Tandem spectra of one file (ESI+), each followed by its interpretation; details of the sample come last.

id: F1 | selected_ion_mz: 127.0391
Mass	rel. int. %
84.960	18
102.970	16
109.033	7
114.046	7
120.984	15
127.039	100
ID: Tentative composition C6H7O3+. RT 0.6 min.

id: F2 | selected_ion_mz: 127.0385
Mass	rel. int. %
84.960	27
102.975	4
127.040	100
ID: Tentative composition C6H7O3+. A better scan would help confirm this. RT 0.6 min.

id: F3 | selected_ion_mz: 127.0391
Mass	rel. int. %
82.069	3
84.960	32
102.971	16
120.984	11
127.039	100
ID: Tentative composition C6H7O3+. A better scan would help confirm this. RT 0.6 min.

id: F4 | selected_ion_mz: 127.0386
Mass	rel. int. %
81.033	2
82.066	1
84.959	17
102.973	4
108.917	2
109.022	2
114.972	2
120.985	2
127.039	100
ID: Tentative composition C6H7O3+. RT 1.1 min.

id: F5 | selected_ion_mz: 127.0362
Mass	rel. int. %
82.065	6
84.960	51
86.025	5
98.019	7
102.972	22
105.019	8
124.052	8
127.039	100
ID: Likely inorganic or metal-containing ion. RT 1.2 min.

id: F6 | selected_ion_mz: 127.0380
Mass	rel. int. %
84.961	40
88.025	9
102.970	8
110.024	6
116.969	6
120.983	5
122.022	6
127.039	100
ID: Likely inorganic or metal-containing ion. RT 1.3 min.

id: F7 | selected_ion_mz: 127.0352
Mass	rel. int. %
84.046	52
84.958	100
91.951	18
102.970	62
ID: Likely inorganic or metal-containing ion. A better scan would help confirm this. RT 1.3 min.

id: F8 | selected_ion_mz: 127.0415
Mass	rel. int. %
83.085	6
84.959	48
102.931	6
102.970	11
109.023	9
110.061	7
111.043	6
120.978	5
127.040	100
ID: No formula scored well. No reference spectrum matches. RT 1.3 min.

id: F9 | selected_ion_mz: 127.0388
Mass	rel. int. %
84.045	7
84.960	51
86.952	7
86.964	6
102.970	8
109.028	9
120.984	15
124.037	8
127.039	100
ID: Tentative composition C6H7O3+. RT 1.4 min.

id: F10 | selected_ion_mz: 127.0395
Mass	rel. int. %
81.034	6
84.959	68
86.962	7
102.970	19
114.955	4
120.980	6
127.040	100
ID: Tentative composition C6H7O3+. A better scan would help confirm this. RT 1.5 min.

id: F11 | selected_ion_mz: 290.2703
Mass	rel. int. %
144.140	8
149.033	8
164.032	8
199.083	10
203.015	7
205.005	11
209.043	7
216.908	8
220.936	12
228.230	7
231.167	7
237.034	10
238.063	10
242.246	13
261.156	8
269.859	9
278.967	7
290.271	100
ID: Tentative composition C16H36NO3+. A better scan would help confirm this. RT 4.7 min.

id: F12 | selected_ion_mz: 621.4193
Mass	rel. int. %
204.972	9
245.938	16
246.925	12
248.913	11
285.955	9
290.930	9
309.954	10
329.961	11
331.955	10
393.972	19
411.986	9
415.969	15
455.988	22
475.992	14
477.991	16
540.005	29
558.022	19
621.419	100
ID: Ion formula C30H62NaO11+; adduct and structure open. This ion alone may not settle the call. Much of the strong signal is not assigned to this ion. RT 4.8 min.

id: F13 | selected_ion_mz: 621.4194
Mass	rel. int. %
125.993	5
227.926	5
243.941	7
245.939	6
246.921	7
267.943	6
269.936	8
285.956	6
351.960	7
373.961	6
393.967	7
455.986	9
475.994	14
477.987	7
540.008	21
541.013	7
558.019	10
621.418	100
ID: Ion formula C30H62NaO11+; adduct and structure open. This ion alone may not settle the call. RT 4.9 min.

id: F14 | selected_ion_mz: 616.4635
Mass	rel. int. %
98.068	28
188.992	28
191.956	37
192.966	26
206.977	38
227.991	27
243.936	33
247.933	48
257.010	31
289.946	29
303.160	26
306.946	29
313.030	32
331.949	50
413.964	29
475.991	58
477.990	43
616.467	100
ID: Ion formula C30H66NO11+; adduct and structure open. A better scan would help confirm this. Much of the strong signal is not assigned to this ion. RT 4.9 min.

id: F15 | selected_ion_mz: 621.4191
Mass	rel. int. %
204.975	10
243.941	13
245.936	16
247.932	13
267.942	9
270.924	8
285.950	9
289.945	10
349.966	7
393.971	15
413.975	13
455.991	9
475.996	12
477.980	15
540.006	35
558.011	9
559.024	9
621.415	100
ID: Ion formula C30H62NaO11+; adduct and structure open. This ion alone may not settle the call. Much of the strong signal is not assigned to this ion. RT 4.9 min.

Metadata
Mass spectrometer: impact
Method: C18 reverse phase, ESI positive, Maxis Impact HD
Run type: blank
Study: Malawi Legume Study
Tags: Stool, metabolomics
Accession: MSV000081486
